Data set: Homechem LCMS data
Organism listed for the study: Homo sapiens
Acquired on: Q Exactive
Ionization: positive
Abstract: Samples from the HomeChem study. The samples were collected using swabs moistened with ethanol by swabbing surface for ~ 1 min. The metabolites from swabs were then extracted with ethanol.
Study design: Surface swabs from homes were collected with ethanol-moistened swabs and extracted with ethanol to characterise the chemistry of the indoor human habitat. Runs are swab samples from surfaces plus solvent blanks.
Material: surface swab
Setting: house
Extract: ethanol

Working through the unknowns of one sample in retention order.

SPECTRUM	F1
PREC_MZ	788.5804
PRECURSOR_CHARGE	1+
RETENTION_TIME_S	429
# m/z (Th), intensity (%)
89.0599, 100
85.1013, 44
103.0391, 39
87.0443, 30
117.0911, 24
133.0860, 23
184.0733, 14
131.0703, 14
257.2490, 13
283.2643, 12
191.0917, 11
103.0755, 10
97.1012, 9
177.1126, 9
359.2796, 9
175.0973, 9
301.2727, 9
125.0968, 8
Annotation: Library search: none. No formula scored well. Low-mass fragments fit 133.0860 C6H13O3+, 131.0703 C6H11O3+, 125.0968 C8H13O+, 117.0911 C6H13O2+, 103.0755 C5H11O2+, 103.0391 C4H7O3+, 97.1012 C7H13+, 89.0599 C4H9O2+, 87.0443 C4H7O2+, 85.1013 C6H13+. Commonly read as 133.0860 (polyethylene glycol unit), 89.0599 (polyethylene glycol unit), though other structures fit.

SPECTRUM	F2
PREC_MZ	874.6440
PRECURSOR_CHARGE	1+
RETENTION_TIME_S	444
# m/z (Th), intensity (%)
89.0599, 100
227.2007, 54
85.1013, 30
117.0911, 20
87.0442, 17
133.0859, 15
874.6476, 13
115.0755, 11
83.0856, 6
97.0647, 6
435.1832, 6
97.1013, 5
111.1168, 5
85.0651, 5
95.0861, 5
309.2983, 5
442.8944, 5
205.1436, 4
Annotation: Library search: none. No formula scored well. Low-mass fragments fit 133.0859 C6H13O3+, 117.0911 C6H13O2+, 115.0755 C6H11O2+, 111.1168 C8H15+, 97.1013 C7H13+, 97.0647 C6H9O+, 95.0861 C7H11+, 89.0599 C4H9O2+, 87.0442 C4H7O2+, 85.1013 C6H13+, 85.0651 C5H9O+, 83.0856 C6H11+. Commonly read as 89.0599 (polyethylene glycol unit), though other structures fit.

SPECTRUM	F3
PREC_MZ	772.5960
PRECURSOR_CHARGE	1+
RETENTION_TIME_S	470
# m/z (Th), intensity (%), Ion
89.0599, 100, 
85.1014, 61, C6H13+
117.0912, 32, C6H13O2+
87.0443, 25, C4H7O2+
133.0861, 21, 
301.2737, 17, C18H37O3+
97.1014, 13, C7H13+
257.2477, 12, C16H33O2+
213.2214, 10, C14H29O+
111.1172, 10, C8H15+
177.1125, 9, 
772.5912, 8, C43H82NO10+ (precursor)
99.1170, 8, C7H15+
83.0859, 6, C6H11+
169.1952, 6, C12H25+
175.1330, 6, C9H19O3+
131.1069, 6, C7H15O2+
113.1326, 5, C8H17+
Annotation: Ion formula probably C43H82NO10+. Estimated probability 0.65.
